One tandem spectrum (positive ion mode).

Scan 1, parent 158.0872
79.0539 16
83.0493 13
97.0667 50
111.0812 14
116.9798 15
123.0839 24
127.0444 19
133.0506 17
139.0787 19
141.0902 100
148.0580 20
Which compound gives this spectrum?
Mass differences fit CH5N to 127.0444. Retention 0.8 min.
